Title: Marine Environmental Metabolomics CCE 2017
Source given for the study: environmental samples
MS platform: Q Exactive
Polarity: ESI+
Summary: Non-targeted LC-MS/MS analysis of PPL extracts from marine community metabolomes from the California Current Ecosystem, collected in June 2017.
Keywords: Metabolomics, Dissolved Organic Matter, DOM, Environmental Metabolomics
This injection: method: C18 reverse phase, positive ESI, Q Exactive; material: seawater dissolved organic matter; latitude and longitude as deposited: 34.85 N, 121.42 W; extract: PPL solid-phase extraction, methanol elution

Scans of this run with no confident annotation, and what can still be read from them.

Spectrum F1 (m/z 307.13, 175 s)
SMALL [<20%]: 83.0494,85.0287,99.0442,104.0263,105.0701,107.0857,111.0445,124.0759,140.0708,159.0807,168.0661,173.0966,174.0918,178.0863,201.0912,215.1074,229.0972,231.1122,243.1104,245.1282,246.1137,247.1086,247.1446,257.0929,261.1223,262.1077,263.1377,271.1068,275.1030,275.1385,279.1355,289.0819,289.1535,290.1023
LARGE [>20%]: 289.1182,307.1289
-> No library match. No confident formula. Fragments with one fitting formula: 168.0661 C8H10NO3+, 140.0708 C7H10NO2+, 124.0759 C7H10NO+, 111.0445 C6H7O2+, 107.0857 C8H11+, 105.0701 C8H9+, 99.0442 C5H7O2+, 85.0287 C4H5O2+, 83.0494 C5H7O+.

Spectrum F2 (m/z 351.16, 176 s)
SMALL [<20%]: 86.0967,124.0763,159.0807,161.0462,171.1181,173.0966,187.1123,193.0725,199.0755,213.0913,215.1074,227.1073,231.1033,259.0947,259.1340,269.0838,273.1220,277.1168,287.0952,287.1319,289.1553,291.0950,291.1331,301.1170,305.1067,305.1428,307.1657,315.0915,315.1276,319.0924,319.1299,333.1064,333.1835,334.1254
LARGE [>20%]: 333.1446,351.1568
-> Likely metal adduct ion. (p = 0.52)

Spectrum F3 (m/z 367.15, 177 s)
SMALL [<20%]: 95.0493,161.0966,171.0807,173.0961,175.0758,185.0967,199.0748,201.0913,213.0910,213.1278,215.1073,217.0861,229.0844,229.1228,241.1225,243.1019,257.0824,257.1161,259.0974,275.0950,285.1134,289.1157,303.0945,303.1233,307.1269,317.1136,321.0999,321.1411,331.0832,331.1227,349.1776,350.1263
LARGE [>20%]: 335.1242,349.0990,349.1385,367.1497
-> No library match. No confident formula. Fragments with one fitting formula: 95.0493 C6H7O+.

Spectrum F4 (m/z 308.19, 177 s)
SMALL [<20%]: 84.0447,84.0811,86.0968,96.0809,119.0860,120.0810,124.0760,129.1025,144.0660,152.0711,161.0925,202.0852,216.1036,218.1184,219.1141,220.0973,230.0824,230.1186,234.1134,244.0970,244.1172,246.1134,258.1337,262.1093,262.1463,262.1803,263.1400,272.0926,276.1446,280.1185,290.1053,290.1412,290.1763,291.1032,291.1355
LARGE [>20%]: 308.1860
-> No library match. No confident formula. Fragments with one fitting formula: 120.0810 C8H10N+, 119.0860 C9H11+, 86.0968 C5H12N+, 84.0811 C5H10N+, 84.0447 C4H6NO+.

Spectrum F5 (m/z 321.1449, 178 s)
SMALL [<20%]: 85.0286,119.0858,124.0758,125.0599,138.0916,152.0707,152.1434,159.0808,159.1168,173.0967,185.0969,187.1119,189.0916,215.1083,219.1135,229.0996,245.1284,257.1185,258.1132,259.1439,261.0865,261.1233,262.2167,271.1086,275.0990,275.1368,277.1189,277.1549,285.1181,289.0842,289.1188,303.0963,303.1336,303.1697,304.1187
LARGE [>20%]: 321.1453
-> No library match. No confident formula. Fragments with one fitting formula: 159.1168 C12H15+, 152.1434 C10H18N+, 152.0707 C8H10NO2+, 138.0916 C8H12NO+, 125.0599 C7H9O2+, 124.0758 C7H10NO+, 119.0858 C9H11+, 85.0286 C4H5O2+.

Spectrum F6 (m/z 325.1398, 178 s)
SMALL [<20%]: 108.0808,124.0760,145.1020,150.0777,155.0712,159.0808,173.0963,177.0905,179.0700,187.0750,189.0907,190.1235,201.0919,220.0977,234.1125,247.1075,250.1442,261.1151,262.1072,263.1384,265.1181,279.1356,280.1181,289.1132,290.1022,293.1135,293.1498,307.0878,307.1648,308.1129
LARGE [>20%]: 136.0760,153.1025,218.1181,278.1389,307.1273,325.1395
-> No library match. No confident formula. Fragments with one fitting formula: 153.1025 C8H13N2O+, 150.0777 C6H8N5+, 136.0760 C8H10NO+, 124.0760 C7H10NO+, 108.0808 C7H10N+.

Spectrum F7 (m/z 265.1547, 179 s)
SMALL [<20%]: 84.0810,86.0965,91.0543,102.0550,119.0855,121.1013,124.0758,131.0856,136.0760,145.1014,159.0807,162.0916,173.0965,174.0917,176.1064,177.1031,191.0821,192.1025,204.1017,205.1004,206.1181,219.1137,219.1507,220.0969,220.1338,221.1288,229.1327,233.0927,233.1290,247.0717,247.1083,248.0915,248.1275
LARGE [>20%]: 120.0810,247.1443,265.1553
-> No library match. No confident formula. Fragments with one fitting formula: 131.0856 C10H11+, 124.0758 C7H10NO+, 120.0810 C8H10N+, 119.0855 C9H11+, 102.0550 C4H8NO2+, 91.0543 C7H7+, 86.0965 C5H12N+.

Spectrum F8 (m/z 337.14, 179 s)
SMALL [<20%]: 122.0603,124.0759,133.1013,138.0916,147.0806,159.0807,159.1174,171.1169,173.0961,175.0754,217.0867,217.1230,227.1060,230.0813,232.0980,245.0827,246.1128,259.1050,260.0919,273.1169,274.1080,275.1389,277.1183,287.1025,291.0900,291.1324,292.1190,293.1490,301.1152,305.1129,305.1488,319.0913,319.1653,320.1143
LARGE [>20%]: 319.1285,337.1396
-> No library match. No confident formula. Fragments with one fitting formula: 171.1169 C13H15+, 159.1174 C12H15+, 138.0916 C8H12NO+, 133.1013 C10H13+, 124.0759 C7H10NO+, 122.0603 C7H8NO+.
